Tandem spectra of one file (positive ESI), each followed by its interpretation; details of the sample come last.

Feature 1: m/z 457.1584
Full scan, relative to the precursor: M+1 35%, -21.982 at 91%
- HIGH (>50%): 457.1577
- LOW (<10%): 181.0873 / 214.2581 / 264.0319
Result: Composition C21H26N2NaO8+; not identified further. Another ion of the same compound would help confirm this. Eluted at 22.0 min. CE 30.

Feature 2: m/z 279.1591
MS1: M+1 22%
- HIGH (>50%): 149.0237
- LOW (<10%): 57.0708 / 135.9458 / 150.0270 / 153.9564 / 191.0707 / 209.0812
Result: Ion C16H23O4+, likely [M+H]+ of C16H22O4; structure open. Likely class: Benzene and substituted derivatives. This scan alone may not settle the call. (p = 0.93). Eluted at 22.0 min. CE 30.
Ranked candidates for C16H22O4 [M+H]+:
30% Dibutyl phthalate, CCCCOC(=O)c1ccccc1C(=O)OCCCC
8% Diisobutyl phthalate, CC(C)COC(=O)c1ccccc1C(=O)OCC(C)C
62% something else
Assigned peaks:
209.0812 C11H13O4+ (loss of C5H10)
191.0707 C11H11O3+ (loss of C5H12O)
149.0237 C8H5O3+
57.0708 C4H9+

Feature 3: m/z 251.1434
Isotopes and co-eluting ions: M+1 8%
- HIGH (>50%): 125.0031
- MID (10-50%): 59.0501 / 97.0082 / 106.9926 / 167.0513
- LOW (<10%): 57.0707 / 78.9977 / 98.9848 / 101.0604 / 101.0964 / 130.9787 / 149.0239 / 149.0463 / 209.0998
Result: No formula scored well. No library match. Eluted at 22.1 min. CE 30.

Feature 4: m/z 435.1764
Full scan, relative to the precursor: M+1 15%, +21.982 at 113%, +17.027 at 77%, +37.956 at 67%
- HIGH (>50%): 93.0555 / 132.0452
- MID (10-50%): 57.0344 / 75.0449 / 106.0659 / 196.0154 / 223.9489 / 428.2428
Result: Best ion formula, uncertain: C21H27N2O8+. (p = 0.63). Eluted at 22.2 min. CE 30.
Ranked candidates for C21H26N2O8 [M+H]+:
18% O=C(Nc1ccc(Cc2ccc(NC(=O)OCC(O)CO)cc2)cc1)OCC(O)CO (in silico)
82% something else
Assigned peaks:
132.0452 C8H6NO+
106.0659 C7H8N+
93.0555 C3H9O3+
75.0449 C3H7O2+
57.0344 C3H5O+

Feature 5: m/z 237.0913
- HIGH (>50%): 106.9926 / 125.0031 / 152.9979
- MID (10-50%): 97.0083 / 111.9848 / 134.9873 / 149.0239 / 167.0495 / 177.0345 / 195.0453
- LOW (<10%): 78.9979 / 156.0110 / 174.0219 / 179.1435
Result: Losses from the precursor: C3H6 to 195.0453. No formula scored well. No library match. Eluted at 22.2 min. CE 30.

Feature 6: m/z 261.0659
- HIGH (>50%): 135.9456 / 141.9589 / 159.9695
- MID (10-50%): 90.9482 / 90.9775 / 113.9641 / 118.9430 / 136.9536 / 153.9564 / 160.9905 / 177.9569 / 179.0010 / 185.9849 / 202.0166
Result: Likely iron adduct ion: FeC9H19NO4+. (p = 0.83). Eluted at 22.2 min. CE 30.

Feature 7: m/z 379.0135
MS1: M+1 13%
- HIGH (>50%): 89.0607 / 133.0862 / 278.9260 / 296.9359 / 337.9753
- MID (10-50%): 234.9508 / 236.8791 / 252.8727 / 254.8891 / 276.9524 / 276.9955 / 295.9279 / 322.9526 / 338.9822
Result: Likely inorganic or metal-containing ion. (p = 0.80). Eluted at 22.2 min. CE 30.

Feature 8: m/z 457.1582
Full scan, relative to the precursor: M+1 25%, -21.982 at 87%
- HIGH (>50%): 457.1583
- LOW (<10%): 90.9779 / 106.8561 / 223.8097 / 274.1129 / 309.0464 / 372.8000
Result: Composition C21H26N2NaO8+; not identified further. Another ion of the same compound would help confirm this. Eluted at 22.3 min. CE 30.

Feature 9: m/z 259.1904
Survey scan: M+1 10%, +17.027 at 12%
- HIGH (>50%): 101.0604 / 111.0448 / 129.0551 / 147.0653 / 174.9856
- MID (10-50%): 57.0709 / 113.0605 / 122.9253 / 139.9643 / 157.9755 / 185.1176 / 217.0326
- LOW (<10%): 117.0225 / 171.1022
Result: [M+H]+ of C14H26O4; best candidate, uncertain: dibutyladipate, CCCCOC(=O)CCCCC(=O)OCCCC. Likely class: Fatty Acyls. (p = 0.55). Eluted at 22.4 min. CE 30.
Ranked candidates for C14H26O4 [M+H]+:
55% dibutyladipate, CCCCOC(=O)CCCCC(=O)OCCCC
19% Diisobutyl adipate, CC(C)COC(=O)CCCCC(=O)OCC(C)C
26% something else
Assigned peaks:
185.1176 C10H17O3+ (loss of C4H10O)
171.1022 C9H15O3+ (loss of C5H12O)
147.0653 C6H11O4+
129.0551 C6H9O3+
113.0605 C6H9O2+
111.0448 C6H7O2+
101.0604 C5H9O2+
57.0709 C4H9+

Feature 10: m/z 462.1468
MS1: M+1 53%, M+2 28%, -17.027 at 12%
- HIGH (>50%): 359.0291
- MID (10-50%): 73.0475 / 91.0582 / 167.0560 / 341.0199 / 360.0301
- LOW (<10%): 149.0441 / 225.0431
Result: Likely siloxane background ion. (p = 0.95). Eluted at 22.4 min. CE 30.

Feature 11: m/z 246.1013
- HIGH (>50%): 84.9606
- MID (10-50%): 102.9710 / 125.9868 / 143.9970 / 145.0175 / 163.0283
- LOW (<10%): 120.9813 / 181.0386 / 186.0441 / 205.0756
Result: Likely calcium adduct ion: CaC9H20NO4+. (p = 0.85). Eluted at 22.4 min. CE 30.

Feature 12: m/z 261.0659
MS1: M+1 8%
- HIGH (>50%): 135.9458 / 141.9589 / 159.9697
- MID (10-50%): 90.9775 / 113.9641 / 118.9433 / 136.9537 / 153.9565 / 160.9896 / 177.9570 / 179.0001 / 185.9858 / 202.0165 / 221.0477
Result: Likely iron adduct ion: FeC9H19NO4+. (p = 0.83). Eluted at 22.5 min. CE 30.

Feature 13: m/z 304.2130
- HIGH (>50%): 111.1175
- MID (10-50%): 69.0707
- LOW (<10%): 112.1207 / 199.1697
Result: No formula scored well. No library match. The spectrum may be mixed. Eluted at 22.5 min. CE 30.

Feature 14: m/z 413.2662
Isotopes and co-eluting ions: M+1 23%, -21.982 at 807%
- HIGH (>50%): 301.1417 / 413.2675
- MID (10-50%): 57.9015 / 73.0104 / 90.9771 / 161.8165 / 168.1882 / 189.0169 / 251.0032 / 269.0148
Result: [M+Na]+ of C24H38O4; a weak lead is Dioctyl Phthalate, CCCCCCCCOC(=O)c1ccccc1C(=O)OCCCCCCCC or something close to it. Eluted at 22.5 min. CE 30.

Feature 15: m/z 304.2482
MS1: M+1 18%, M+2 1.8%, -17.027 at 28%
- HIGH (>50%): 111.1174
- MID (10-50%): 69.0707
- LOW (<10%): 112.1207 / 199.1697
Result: Likely 2,2,4-Trimethyl-1,3-pentadienol diisobutyrate, CC(C)C(=O)OCC(C)(C)C(OC(=O)C(C)C)C(C)C (C16H30O4, [M+NH4]+). Likely class: Carboxylic acids and derivatives. (p = 0.87). Eluted at 22.5 min. CE 30.
Ranked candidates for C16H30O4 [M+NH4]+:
87% 2,2,4-Trimethyl-1,3-pentadienol diisobutyrate, CC(C)C(=O)OCC(C)(C)C(OC(=O)C(C)C)C(C)C
4% (3-butanoyloxy-2,2,4-trimethylpentyl) butanoate, CCCC(=O)OCC(C)(C)C(OC(=O)CCC)C(C)C
9% something else
Assigned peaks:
199.1697 C12H23O2+
111.1174 C8H15+
69.0707 C5H9+

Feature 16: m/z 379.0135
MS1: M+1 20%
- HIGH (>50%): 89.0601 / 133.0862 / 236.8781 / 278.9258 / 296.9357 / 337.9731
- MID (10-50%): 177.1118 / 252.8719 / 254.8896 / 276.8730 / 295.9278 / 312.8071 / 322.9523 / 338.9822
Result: Likely inorganic or metal-containing ion. (p = 0.80). Eluted at 22.5 min. CE 30.

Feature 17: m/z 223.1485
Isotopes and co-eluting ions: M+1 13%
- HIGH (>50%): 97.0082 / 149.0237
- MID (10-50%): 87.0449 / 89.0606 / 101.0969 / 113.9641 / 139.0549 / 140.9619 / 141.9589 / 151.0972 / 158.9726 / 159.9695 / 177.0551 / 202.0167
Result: No formula scored well. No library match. Eluted at 22.6 min. CE 30.

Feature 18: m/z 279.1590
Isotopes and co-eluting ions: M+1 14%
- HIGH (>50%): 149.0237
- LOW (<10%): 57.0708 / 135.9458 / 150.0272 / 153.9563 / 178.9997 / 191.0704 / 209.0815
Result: Ion C16H23O4+, likely [M+H]+ of C16H22O4; structure open. Likely class: Benzene and substituted derivatives. This scan alone may not settle the call. (p = 0.93). Eluted at 22.6 min. CE 30.
Ranked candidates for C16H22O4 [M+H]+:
30% Dibutyl phthalate, CCCCOC(=O)c1ccccc1C(=O)OCCCC
8% Diisobutyl phthalate, CC(C)COC(=O)c1ccccc1C(=O)OCC(C)C
62% something else
Assigned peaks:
209.0815 C11H13O4+ (loss of C5H10)
191.0704 C11H11O3+ (loss of C5H12O)
149.0237 C8H5O3+
57.0708 C4H9+

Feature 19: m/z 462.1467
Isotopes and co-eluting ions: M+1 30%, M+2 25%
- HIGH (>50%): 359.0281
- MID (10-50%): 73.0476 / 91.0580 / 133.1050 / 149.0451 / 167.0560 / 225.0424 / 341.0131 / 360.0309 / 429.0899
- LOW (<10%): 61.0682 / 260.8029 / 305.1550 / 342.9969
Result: Likely siloxane background ion. (p = 0.95). Eluted at 22.7 min. CE 30.

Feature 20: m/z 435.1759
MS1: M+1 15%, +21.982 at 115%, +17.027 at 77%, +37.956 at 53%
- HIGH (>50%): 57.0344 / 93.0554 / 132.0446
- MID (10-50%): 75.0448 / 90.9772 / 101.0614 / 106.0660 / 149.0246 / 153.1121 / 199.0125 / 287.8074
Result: Best ion formula, uncertain: C21H27N2O8+. (p = 0.63). Eluted at 22.7 min. CE 30.
Ranked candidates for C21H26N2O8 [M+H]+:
18% O=C(Nc1ccc(Cc2ccc(NC(=O)OCC(O)CO)cc2)cc1)OCC(O)CO (in silico)
82% something else
Assigned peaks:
199.0125 C7H5NO6+•
149.0246 C8H5O3+
132.0446 C8H6NO+
106.0660 C7H8N+
93.0554 C3H9O3+
75.0448 C3H7O2+
57.0344 C3H5O+

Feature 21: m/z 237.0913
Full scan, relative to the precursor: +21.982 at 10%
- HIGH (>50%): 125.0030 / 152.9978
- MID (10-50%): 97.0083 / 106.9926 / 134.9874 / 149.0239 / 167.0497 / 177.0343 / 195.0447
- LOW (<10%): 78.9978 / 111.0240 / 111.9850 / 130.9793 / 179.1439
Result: Losses from the precursor: C3H6 to 195.0447. No formula scored well. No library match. Eluted at 22.8 min. CE 30.

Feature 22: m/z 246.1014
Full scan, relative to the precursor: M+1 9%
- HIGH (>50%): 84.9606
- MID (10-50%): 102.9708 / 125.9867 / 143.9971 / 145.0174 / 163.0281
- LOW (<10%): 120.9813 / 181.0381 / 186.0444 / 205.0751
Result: Likely calcium adduct ion: CaC9H20NO4+. (p = 0.85). Eluted at 22.8 min. CE 30.

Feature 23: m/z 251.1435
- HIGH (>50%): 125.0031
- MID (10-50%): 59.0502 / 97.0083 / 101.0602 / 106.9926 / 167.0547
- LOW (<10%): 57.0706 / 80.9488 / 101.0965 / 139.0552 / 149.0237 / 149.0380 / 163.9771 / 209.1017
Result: No formula scored well. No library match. The spectrum may be mixed. Eluted at 22.8 min. CE 30.

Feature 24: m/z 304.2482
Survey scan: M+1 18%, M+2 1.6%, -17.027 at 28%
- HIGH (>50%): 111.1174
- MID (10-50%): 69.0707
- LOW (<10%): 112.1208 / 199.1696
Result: Likely 2,2,4-Trimethyl-1,3-pentadienol diisobutyrate, CC(C)C(=O)OCC(C)(C)C(OC(=O)C(C)C)C(C)C (C16H30O4, [M+NH4]+). Likely class: Carboxylic acids and derivatives. (p = 0.87). Eluted at 22.8 min. CE 30.
Ranked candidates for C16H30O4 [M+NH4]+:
87% 2,2,4-Trimethyl-1,3-pentadienol diisobutyrate, CC(C)C(=O)OCC(C)(C)C(OC(=O)C(C)C)C(C)C
4% (3-butanoyloxy-2,2,4-trimethylpentyl) butanoate, CCCC(=O)OCC(C)(C)C(OC(=O)CCC)C(C)C
9% something else
Assigned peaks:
199.1696 C12H23O2+
111.1174 C8H15+
69.0707 C5H9+

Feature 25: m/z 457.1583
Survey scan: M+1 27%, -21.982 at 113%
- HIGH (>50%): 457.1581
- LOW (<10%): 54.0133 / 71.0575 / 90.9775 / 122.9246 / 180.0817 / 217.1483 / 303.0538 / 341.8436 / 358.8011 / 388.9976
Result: Composition C21H26N2NaO8+; not identified further. Another ion of the same compound would help confirm this. Eluted at 22.8 min. CE 30.

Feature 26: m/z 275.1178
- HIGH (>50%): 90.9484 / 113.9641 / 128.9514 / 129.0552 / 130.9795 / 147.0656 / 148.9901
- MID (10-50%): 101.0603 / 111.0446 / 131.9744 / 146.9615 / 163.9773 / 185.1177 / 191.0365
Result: Likely iron adduct ion: FeC11H25NO3+. (p = 0.91). Eluted at 22.9 min. CE 30.

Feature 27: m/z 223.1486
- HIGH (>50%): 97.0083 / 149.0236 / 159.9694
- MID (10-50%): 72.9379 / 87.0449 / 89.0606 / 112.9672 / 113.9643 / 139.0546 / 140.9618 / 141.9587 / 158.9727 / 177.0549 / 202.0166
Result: No formula scored well. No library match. Eluted at 22.9 min. CE 30.

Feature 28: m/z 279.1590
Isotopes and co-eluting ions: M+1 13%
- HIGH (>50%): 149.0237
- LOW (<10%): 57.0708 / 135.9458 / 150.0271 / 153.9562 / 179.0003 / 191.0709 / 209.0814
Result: Ion C16H23O4+, likely [M+H]+ of C16H22O4; structure open. Likely class: Benzene and substituted derivatives. This scan alone may not settle the call. (p = 0.93). Eluted at 22.9 min. CE 30.
Ranked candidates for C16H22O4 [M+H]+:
30% Dibutyl phthalate, CCCCOC(=O)c1ccccc1C(=O)OCCCC
8% Diisobutyl phthalate, CC(C)COC(=O)c1ccccc1C(=O)OCC(C)C
62% something else
Assigned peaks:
209.0814 C11H13O4+ (loss of C5H10)
191.0709 C11H11O3+ (loss of C5H12O)
149.0237 C8H5O3+
57.0708 C4H9+

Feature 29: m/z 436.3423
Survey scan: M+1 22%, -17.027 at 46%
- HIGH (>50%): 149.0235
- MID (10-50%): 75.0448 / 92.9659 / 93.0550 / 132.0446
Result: Best ion formula, uncertain: C26H46NO4+. Likely class: Benzene and substituted derivatives. (p = 0.72). Eluted at 22.9 min. CE 30.
Assigned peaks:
149.0235 C8H5O3+
93.0550 C3H9O3+
75.0448 C3H7O2+

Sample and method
Study organism: Reticulitermes speratus
Instrument: Q Exactive
Sample metadata: organism: Reticulitermes speratus; tissue: Soldier midgut content; isolate: SMC_MT552
Repository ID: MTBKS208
